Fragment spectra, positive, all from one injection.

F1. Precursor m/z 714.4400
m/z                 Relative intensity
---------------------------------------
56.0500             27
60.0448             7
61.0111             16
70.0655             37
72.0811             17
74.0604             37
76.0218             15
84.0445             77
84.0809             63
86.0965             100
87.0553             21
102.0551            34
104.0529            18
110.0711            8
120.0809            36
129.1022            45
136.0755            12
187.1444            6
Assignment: By mass alone: 136.0755 C8H10NO+, 129.1022 C6H13N2O+, 120.0809 C8H10N+, 110.0711 C5H8N3+, 102.0551 C4H8NO2+, 87.0553 C3H7N2O+, 86.0965 C5H12N+, 84.0809 C5H10N+, 84.0445 C4H6NO+, 74.0604 C3H8NO+, 72.0811 C4H10N+, 70.0655 C4H8N+, 60.0448 C2H6NO+, 56.0500 C3H6N+. Often a marker: 120.0809 (phenylalanine immonium), 86.0965 (leucine or isoleucine immonium), 84.0809 (lysine or pipecolate immonium); isomers are possible. RT 721 s.

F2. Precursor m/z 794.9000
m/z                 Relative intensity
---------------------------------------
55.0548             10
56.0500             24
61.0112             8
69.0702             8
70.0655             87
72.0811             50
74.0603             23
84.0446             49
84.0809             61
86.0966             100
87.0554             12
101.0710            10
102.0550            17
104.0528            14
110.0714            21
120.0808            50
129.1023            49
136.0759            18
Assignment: By mass alone: 136.0759 C8H10NO+, 129.1023 C6H13N2O+, 120.0808 C8H10N+, 110.0714 C5H8N3+, 102.0550 C4H8NO2+, 101.0710 C4H9N2O+, 87.0554 C3H7N2O+, 86.0966 C5H12N+, 84.0809 C5H10N+, 84.0446 C4H6NO+, 74.0603 C3H8NO+, 72.0811 C4H10N+, 70.0655 C4H8N+, 69.0702 C5H9+, 56.0500 C3H6N+, 55.0548 C4H7+. Often a marker: 136.0759 (tyrosine immonium), 120.0808 (phenylalanine immonium), 110.0714 (histidine immonium); isomers are possible. RT 295 s.

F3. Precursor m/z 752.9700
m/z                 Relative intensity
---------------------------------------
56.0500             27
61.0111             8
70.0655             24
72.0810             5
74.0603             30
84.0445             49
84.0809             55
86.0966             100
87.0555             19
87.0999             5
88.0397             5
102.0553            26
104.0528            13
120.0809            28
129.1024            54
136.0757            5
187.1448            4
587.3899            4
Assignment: By mass alone: 136.0757 C8H10NO+, 129.1024 C6H13N2O+, 120.0809 C8H10N+, 102.0553 C4H8NO2+, 88.0397 C3H6NO2+, 87.0555 C3H7N2O+, 86.0966 C5H12N+, 84.0809 C5H10N+, 84.0445 C4H6NO+, 74.0603 C3H8NO+, 70.0655 C4H8N+, 56.0500 C3H6N+. Often a marker: 120.0809 (phenylalanine immonium), 86.0966 (leucine or isoleucine immonium), 84.0809 (lysine or pipecolate immonium); isomers are possible. RT 723 s.

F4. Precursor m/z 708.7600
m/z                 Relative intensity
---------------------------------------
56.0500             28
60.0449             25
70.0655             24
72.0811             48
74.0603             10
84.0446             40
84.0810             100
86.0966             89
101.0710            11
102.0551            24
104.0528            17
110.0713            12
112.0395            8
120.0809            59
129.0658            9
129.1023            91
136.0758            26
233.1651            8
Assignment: By mass alone: 136.0758 C8H10NO+, 129.1023 C6H13N2O+, 129.0658 C5H9N2O2+, 120.0809 C8H10N+, 112.0395 C5H6NO2+, 110.0713 C5H8N3+, 102.0551 C4H8NO2+, 101.0710 C4H9N2O+, 86.0966 C5H12N+, 84.0810 C5H10N+, 84.0446 C4H6NO+, 74.0603 C3H8NO+, 72.0811 C4H10N+, 70.0655 C4H8N+, 60.0449 C2H6NO+, 56.0500 C3H6N+. Often a marker: 136.0758 (tyrosine immonium), 120.0809 (phenylalanine immonium), 86.0966 (leucine or isoleucine immonium); isomers are possible. RT 241 s.

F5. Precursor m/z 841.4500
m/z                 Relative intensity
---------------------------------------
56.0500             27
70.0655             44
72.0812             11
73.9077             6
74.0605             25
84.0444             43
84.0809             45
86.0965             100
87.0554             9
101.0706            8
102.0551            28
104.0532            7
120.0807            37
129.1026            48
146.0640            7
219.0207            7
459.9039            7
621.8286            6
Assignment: By mass alone: 129.1026 C6H13N2O+, 120.0807 C8H10N+, 102.0551 C4H8NO2+, 101.0706 C4H9N2O+, 87.0554 C3H7N2O+, 86.0965 C5H12N+, 84.0809 C5H10N+, 84.0444 C4H6NO+, 74.0605 C3H8NO+, 72.0812 C4H10N+, 70.0655 C4H8N+, 56.0500 C3H6N+. Often a marker: 120.0807 (phenylalanine immonium), 86.0965 (leucine or isoleucine immonium), 84.0809 (lysine or pipecolate immonium); isomers are possible. RT 406 s.

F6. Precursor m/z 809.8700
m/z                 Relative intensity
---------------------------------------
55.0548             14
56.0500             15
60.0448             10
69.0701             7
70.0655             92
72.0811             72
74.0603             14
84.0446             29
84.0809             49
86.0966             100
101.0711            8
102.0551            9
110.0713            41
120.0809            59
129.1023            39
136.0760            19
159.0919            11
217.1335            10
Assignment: By mass alone: 159.0919 C10H11N2+, 136.0760 C8H10NO+, 129.1023 C6H13N2O+, 120.0809 C8H10N+, 110.0713 C5H8N3+, 102.0551 C4H8NO2+, 101.0711 C4H9N2O+, 86.0966 C5H12N+, 84.0809 C5H10N+, 84.0446 C4H6NO+, 74.0603 C3H8NO+, 72.0811 C4H10N+, 70.0655 C4H8N+, 69.0701 C5H9+, 60.0448 C2H6NO+, 56.0500 C3H6N+, 55.0548 C4H7+. Often a marker: 136.0760 (tyrosine immonium), 120.0809 (phenylalanine immonium), 110.0713 (histidine immonium); isomers are possible. RT 274 s.

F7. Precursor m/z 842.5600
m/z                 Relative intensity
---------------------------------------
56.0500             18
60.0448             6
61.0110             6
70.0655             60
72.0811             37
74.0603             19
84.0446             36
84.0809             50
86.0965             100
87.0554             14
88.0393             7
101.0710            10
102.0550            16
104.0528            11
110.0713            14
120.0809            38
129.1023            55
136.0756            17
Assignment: By mass alone: 136.0756 C8H10NO+, 129.1023 C6H13N2O+, 120.0809 C8H10N+, 110.0713 C5H8N3+, 102.0550 C4H8NO2+, 101.0710 C4H9N2O+, 88.0393 C3H6NO2+, 87.0554 C3H7N2O+, 86.0965 C5H12N+, 84.0809 C5H10N+, 84.0446 C4H6NO+, 74.0603 C3H8NO+, 72.0811 C4H10N+, 70.0655 C4H8N+, 60.0448 C2H6NO+, 56.0500 C3H6N+. Often a marker: 136.0756 (tyrosine immonium), 120.0809 (phenylalanine immonium), 86.0965 (leucine or isoleucine immonium); isomers are possible. RT 296 s.

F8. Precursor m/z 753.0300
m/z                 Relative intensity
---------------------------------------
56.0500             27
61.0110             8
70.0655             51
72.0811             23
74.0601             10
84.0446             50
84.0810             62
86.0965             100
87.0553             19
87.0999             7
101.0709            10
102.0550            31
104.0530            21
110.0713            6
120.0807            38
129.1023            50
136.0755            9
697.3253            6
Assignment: By mass alone: 136.0755 C8H10NO+, 129.1023 C6H13N2O+, 120.0807 C8H10N+, 110.0713 C5H8N3+, 102.0550 C4H8NO2+, 101.0709 C4H9N2O+, 87.0553 C3H7N2O+, 86.0965 C5H12N+, 84.0810 C5H10N+, 84.0446 C4H6NO+, 74.0601 C3H8NO+, 72.0811 C4H10N+, 70.0655 C4H8N+, 56.0500 C3H6N+. Often a marker: 120.0807 (phenylalanine immonium), 86.0965 (leucine or isoleucine immonium), 84.0810 (lysine or pipecolate immonium); isomers are possible. RT 360 s.

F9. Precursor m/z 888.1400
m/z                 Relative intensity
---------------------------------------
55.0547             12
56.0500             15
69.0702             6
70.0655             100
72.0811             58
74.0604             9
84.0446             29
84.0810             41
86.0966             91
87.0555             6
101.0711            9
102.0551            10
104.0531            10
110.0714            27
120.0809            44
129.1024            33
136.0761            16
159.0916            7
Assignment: By mass alone: 159.0916 C10H11N2+, 136.0761 C8H10NO+, 129.1024 C6H13N2O+, 120.0809 C8H10N+, 110.0714 C5H8N3+, 102.0551 C4H8NO2+, 101.0711 C4H9N2O+, 87.0555 C3H7N2O+, 86.0966 C5H12N+, 84.0810 C5H10N+, 84.0446 C4H6NO+, 74.0604 C3H8NO+, 72.0811 C4H10N+, 70.0655 C4H8N+, 69.0702 C5H9+, 56.0500 C3H6N+, 55.0547 C4H7+. Often a marker: 136.0761 (tyrosine immonium), 120.0809 (phenylalanine immonium), 110.0714 (histidine immonium); isomers are possible. RT 301 s.

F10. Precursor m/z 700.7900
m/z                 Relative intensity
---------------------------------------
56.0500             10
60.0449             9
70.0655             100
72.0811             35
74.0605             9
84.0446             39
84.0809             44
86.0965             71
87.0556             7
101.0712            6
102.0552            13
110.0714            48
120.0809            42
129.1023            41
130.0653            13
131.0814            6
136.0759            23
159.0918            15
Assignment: By mass alone: 159.0918 C10H11N2+, 136.0759 C8H10NO+, 131.0814 C5H11N2O2+, 130.0653 C9H8N+, 129.1023 C6H13N2O+, 120.0809 C8H10N+, 110.0714 C5H8N3+, 102.0552 C4H8NO2+, 101.0712 C4H9N2O+, 87.0556 C3H7N2O+, 86.0965 C5H12N+, 84.0809 C5H10N+, 84.0446 C4H6NO+, 74.0605 C3H8NO+, 72.0811 C4H10N+, 70.0655 C4H8N+, 60.0449 C2H6NO+, 56.0500 C3H6N+. Often a marker: 136.0759 (tyrosine immonium), 120.0809 (phenylalanine immonium), 110.0714 (histidine immonium); isomers are possible. RT 272 s.

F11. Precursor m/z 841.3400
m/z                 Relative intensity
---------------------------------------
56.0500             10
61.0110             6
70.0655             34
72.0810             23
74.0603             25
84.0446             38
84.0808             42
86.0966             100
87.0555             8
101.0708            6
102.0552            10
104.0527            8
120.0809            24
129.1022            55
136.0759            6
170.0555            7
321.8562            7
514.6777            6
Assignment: By mass alone: 170.0555 C6H8N3O3+, 136.0759 C8H10NO+, 129.1022 C6H13N2O+, 120.0809 C8H10N+, 102.0552 C4H8NO2+, 101.0708 C4H9N2O+, 87.0555 C3H7N2O+, 86.0966 C5H12N+, 84.0808 C5H10N+, 84.0446 C4H6NO+, 74.0603 C3H8NO+, 72.0810 C4H10N+, 70.0655 C4H8N+, 56.0500 C3H6N+. Often a marker: 120.0809 (phenylalanine immonium), 86.0966 (leucine or isoleucine immonium), 84.0808 (lysine or pipecolate immonium); isomers are possible. RT 406 s.

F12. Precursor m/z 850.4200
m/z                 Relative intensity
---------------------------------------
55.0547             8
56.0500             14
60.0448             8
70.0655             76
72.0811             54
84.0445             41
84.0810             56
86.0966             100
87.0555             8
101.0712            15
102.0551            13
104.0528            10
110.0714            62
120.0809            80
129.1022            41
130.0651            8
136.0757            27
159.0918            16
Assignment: By mass alone: 159.0918 C10H11N2+, 136.0757 C8H10NO+, 130.0651 C9H8N+, 129.1022 C6H13N2O+, 120.0809 C8H10N+, 110.0714 C5H8N3+, 102.0551 C4H8NO2+, 101.0712 C4H9N2O+, 87.0555 C3H7N2O+, 86.0966 C5H12N+, 84.0810 C5H10N+, 84.0445 C4H6NO+, 72.0811 C4H10N+, 70.0655 C4H8N+, 60.0448 C2H6NO+, 56.0500 C3H6N+, 55.0547 C4H7+. Often a marker: 159.0918 (tryptophan immonium), 136.0757 (tyrosine immonium), 120.0809 (phenylalanine immonium); isomers are possible. RT 274 s.

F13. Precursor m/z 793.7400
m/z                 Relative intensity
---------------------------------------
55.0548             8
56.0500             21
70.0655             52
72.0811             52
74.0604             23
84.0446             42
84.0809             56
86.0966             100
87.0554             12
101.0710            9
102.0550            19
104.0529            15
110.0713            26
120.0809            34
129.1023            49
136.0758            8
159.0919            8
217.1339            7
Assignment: By mass alone: 159.0919 C10H11N2+, 136.0758 C8H10NO+, 129.1023 C6H13N2O+, 120.0809 C8H10N+, 110.0713 C5H8N3+, 102.0550 C4H8NO2+, 101.0710 C4H9N2O+, 87.0554 C3H7N2O+, 86.0966 C5H12N+, 84.0809 C5H10N+, 84.0446 C4H6NO+, 74.0604 C3H8NO+, 72.0811 C4H10N+, 70.0655 C4H8N+, 56.0500 C3H6N+, 55.0548 C4H7+. Often a marker: 120.0809 (phenylalanine immonium), 110.0713 (histidine immonium), 86.0966 (leucine or isoleucine immonium); isomers are possible. RT 264 s.

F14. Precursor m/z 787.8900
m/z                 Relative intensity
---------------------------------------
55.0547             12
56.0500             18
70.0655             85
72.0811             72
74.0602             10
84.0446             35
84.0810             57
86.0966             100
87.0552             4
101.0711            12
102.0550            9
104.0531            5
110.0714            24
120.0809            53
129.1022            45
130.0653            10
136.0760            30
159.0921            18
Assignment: By mass alone: 159.0921 C10H11N2+, 136.0760 C8H10NO+, 130.0653 C9H8N+, 129.1022 C6H13N2O+, 120.0809 C8H10N+, 110.0714 C5H8N3+, 102.0550 C4H8NO2+, 101.0711 C4H9N2O+, 86.0966 C5H12N+, 84.0810 C5H10N+, 84.0446 C4H6NO+, 74.0602 C3H8NO+, 72.0811 C4H10N+, 70.0655 C4H8N+, 56.0500 C3H6N+, 55.0547 C4H7+. Often a marker: 159.0921 (tryptophan immonium), 136.0760 (tyrosine immonium), 120.0809 (phenylalanine immonium); isomers are possible. RT 290 s.

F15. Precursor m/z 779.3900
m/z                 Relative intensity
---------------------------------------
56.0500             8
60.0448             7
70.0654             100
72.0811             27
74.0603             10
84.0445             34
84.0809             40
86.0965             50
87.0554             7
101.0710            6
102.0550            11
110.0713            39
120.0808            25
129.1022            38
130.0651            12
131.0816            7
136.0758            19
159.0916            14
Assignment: By mass alone: 159.0916 C10H11N2+, 136.0758 C8H10NO+, 131.0816 C5H11N2O2+, 130.0651 C9H8N+, 129.1022 C6H13N2O+, 120.0808 C8H10N+, 110.0713 C5H8N3+, 102.0550 C4H8NO2+, 101.0710 C4H9N2O+, 87.0554 C3H7N2O+, 86.0965 C5H12N+, 84.0809 C5H10N+, 84.0445 C4H6NO+, 74.0603 C3H8NO+, 72.0811 C4H10N+, 70.0654 C4H8N+, 60.0448 C2H6NO+, 56.0500 C3H6N+. Often a marker: 136.0758 (tyrosine immonium), 120.0808 (phenylalanine immonium), 110.0713 (histidine immonium); isomers are possible. RT 268 s.

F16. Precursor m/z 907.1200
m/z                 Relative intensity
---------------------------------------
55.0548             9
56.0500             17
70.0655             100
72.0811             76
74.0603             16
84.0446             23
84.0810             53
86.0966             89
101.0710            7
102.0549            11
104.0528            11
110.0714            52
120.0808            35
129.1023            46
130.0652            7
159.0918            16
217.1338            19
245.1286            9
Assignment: By mass alone: 159.0918 C10H11N2+, 130.0652 C9H8N+, 129.1023 C6H13N2O+, 120.0808 C8H10N+, 110.0714 C5H8N3+, 102.0549 C4H8NO2+, 101.0710 C4H9N2O+, 86.0966 C5H12N+, 84.0810 C5H10N+, 84.0446 C4H6NO+, 74.0603 C3H8NO+, 72.0811 C4H10N+, 70.0655 C4H8N+, 56.0500 C3H6N+, 55.0548 C4H7+. Often a marker: 159.0918 (tryptophan immonium), 120.0808 (phenylalanine immonium), 110.0714 (histidine immonium); isomers are possible. RT 266 s.

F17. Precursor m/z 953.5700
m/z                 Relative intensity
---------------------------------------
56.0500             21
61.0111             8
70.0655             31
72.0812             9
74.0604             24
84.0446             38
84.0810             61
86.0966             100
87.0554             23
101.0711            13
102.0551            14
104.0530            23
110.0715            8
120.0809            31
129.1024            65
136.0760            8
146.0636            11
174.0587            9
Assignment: By mass alone: 136.0760 C8H10NO+, 129.1024 C6H13N2O+, 120.0809 C8H10N+, 110.0715 C5H8N3+, 102.0551 C4H8NO2+, 101.0711 C4H9N2O+, 87.0554 C3H7N2O+, 86.0966 C5H12N+, 84.0810 C5H10N+, 84.0446 C4H6NO+, 74.0604 C3H8NO+, 72.0812 C4H10N+, 70.0655 C4H8N+, 56.0500 C3H6N+. Often a marker: 120.0809 (phenylalanine immonium), 86.0966 (leucine or isoleucine immonium), 84.0810 (lysine or pipecolate immonium); isomers are possible. RT 253 s.

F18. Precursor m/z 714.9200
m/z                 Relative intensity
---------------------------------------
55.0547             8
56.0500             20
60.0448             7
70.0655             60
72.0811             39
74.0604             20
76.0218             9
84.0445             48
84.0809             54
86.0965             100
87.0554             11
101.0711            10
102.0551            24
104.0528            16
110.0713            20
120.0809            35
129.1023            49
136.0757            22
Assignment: By mass alone: 136.0757 C8H10NO+, 129.1023 C6H13N2O+, 120.0809 C8H10N+, 110.0713 C5H8N3+, 102.0551 C4H8NO2+, 101.0711 C4H9N2O+, 87.0554 C3H7N2O+, 86.0965 C5H12N+, 84.0809 C5H10N+, 84.0445 C4H6NO+, 74.0604 C3H8NO+, 72.0811 C4H10N+, 70.0655 C4H8N+, 60.0448 C2H6NO+, 56.0500 C3H6N+, 55.0547 C4H7+. Often a marker: 136.0757 (tyrosine immonium), 120.0809 (phenylalanine immonium), 110.0713 (histidine immonium); isomers are possible. RT 285 s.

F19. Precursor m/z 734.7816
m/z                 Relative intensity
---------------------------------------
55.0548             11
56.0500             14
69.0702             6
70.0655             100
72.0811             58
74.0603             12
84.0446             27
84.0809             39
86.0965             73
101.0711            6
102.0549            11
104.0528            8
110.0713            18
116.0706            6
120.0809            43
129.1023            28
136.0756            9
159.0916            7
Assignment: By mass alone: 159.0916 C10H11N2+, 136.0756 C8H10NO+, 129.1023 C6H13N2O+, 120.0809 C8H10N+, 116.0706 C5H10NO2+, 110.0713 C5H8N3+, 102.0549 C4H8NO2+, 101.0711 C4H9N2O+, 86.0965 C5H12N+, 84.0809 C5H10N+, 84.0446 C4H6NO+, 74.0603 C3H8NO+, 72.0811 C4H10N+, 70.0655 C4H8N+, 69.0702 C5H9+, 56.0500 C3H6N+, 55.0548 C4H7+. Often a marker: 120.0809 (phenylalanine immonium), 110.0713 (histidine immonium), 86.0965 (leucine or isoleucine immonium); isomers are possible. RT 294 s.

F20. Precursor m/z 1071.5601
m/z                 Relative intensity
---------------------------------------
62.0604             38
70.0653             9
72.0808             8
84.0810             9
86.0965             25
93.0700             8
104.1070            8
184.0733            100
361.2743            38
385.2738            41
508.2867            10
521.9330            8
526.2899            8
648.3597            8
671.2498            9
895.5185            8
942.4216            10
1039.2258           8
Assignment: By mass alone: 104.1070 C5H14NO+, 93.0700 C7H9+, 86.0965 C5H12N+, 84.0810 C5H10N+, 72.0808 C4H10N+, 70.0653 C4H8N+, 62.0604 C2H8NO+. RT 359 s.

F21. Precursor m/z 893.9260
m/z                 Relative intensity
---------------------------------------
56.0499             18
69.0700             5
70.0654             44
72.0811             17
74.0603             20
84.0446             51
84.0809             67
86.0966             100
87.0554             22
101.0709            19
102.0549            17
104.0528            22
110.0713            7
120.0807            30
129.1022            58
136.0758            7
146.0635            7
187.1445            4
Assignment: By mass alone: 136.0758 C8H10NO+, 129.1022 C6H13N2O+, 120.0807 C8H10N+, 110.0713 C5H8N3+, 102.0549 C4H8NO2+, 101.0709 C4H9N2O+, 87.0554 C3H7N2O+, 86.0966 C5H12N+, 84.0809 C5H10N+, 84.0446 C4H6NO+, 74.0603 C3H8NO+, 72.0811 C4H10N+, 70.0654 C4H8N+, 69.0700 C5H9+, 56.0499 C3H6N+. Often a marker: 120.0807 (phenylalanine immonium), 86.0966 (leucine or isoleucine immonium), 84.0809 (lysine or pipecolate immonium); isomers are possible. RT 375 s.

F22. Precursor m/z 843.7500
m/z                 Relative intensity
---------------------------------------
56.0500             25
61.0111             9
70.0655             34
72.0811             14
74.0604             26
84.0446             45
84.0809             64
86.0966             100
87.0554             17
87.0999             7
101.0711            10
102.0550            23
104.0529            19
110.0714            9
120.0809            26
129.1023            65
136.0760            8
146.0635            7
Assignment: By mass alone: 136.0760 C8H10NO+, 129.1023 C6H13N2O+, 120.0809 C8H10N+, 110.0714 C5H8N3+, 102.0550 C4H8NO2+, 101.0711 C4H9N2O+, 87.0554 C3H7N2O+, 86.0966 C5H12N+, 84.0809 C5H10N+, 84.0446 C4H6NO+, 74.0604 C3H8NO+, 72.0811 C4H10N+, 70.0655 C4H8N+, 56.0500 C3H6N+. Often a marker: 120.0809 (phenylalanine immonium), 86.0966 (leucine or isoleucine immonium), 84.0809 (lysine or pipecolate immonium); isomers are possible. RT 242 s.

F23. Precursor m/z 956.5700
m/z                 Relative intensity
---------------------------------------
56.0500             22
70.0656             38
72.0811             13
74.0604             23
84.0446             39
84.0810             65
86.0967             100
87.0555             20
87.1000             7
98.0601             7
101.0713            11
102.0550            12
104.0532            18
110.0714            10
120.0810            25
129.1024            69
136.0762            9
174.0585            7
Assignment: By mass alone: 136.0762 C8H10NO+, 129.1024 C6H13N2O+, 120.0810 C8H10N+, 110.0714 C5H8N3+, 102.0550 C4H8NO2+, 101.0713 C4H9N2O+, 98.0601 C5H8NO+, 87.0555 C3H7N2O+, 86.0967 C5H12N+, 84.0810 C5H10N+, 84.0446 C4H6NO+, 74.0604 C3H8NO+, 72.0811 C4H10N+, 70.0656 C4H8N+, 56.0500 C3H6N+. Often a marker: 120.0810 (phenylalanine immonium), 86.0967 (leucine or isoleucine immonium), 84.0810 (lysine or pipecolate immonium); isomers are possible. RT 247 s.

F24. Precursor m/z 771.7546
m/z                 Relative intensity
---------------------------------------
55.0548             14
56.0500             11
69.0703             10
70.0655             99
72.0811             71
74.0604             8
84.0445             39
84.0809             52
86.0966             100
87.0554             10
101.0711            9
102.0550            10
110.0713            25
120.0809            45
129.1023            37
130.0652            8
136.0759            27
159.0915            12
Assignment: By mass alone: 159.0915 C10H11N2+, 136.0759 C8H10NO+, 130.0652 C9H8N+, 129.1023 C6H13N2O+, 120.0809 C8H10N+, 110.0713 C5H8N3+, 102.0550 C4H8NO2+, 101.0711 C4H9N2O+, 87.0554 C3H7N2O+, 86.0966 C5H12N+, 84.0809 C5H10N+, 84.0445 C4H6NO+, 74.0604 C3H8NO+, 72.0811 C4H10N+, 70.0655 C4H8N+, 69.0703 C5H9+, 56.0500 C3H6N+, 55.0548 C4H7+. Often a marker: 136.0759 (tyrosine immonium), 120.0809 (phenylalanine immonium), 110.0713 (histidine immonium); isomers are possible. RT 275 s.

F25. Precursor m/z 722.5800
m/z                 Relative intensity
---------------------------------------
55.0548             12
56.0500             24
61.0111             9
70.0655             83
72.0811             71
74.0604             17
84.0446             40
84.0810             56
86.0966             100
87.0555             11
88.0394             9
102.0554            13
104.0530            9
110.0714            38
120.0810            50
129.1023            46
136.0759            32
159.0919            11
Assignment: By mass alone: 159.0919 C10H11N2+, 136.0759 C8H10NO+, 129.1023 C6H13N2O+, 120.0810 C8H10N+, 110.0714 C5H8N3+, 102.0554 C4H8NO2+, 88.0394 C3H6NO2+, 87.0555 C3H7N2O+, 86.0966 C5H12N+, 84.0810 C5H10N+, 84.0446 C4H6NO+, 74.0604 C3H8NO+, 72.0811 C4H10N+, 70.0655 C4H8N+, 56.0500 C3H6N+, 55.0548 C4H7+. Often a marker: 136.0759 (tyrosine immonium), 120.0810 (phenylalanine immonium), 110.0714 (histidine immonium); isomers are possible. RT 307 s.

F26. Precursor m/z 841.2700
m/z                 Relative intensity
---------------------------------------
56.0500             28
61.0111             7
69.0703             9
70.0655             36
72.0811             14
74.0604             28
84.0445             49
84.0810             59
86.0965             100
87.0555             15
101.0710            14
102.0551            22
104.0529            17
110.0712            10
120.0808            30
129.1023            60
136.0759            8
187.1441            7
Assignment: By mass alone: 136.0759 C8H10NO+, 129.1023 C6H13N2O+, 120.0808 C8H10N+, 110.0712 C5H8N3+, 102.0551 C4H8NO2+, 101.0710 C4H9N2O+, 87.0555 C3H7N2O+, 86.0965 C5H12N+, 84.0810 C5H10N+, 84.0445 C4H6NO+, 74.0604 C3H8NO+, 72.0811 C4H10N+, 70.0655 C4H8N+, 69.0703 C5H9+, 56.0500 C3H6N+. Often a marker: 120.0808 (phenylalanine immonium), 86.0965 (leucine or isoleucine immonium), 84.0810 (lysine or pipecolate immonium); isomers are possible. RT 717 s.

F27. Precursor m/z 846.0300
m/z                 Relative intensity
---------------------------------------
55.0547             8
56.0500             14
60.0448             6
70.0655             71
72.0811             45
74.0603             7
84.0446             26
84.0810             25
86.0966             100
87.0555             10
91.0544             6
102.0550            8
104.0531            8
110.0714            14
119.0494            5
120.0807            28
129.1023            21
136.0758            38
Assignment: By mass alone: 136.0758 C8H10NO+, 129.1023 C6H13N2O+, 120.0807 C8H10N+, 110.0714 C5H8N3+, 102.0550 C4H8NO2+, 91.0544 C7H7+, 87.0555 C3H7N2O+, 86.0966 C5H12N+, 84.0810 C5H10N+, 84.0446 C4H6NO+, 74.0603 C3H8NO+, 72.0811 C4H10N+, 70.0655 C4H8N+, 60.0448 C2H6NO+, 56.0500 C3H6N+, 55.0547 C4H7+. Often a marker: 136.0758 (tyrosine immonium), 120.0807 (phenylalanine immonium), 86.0966 (leucine or isoleucine immonium); isomers are possible. RT 330 s.

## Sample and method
Organism or sample type: Mus musculus
Instrument: Q Exactive
Extract: methanol-water (1:1)
Method: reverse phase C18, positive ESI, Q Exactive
Material: liver
Project: ABX 3D Mouse Plates 1-16
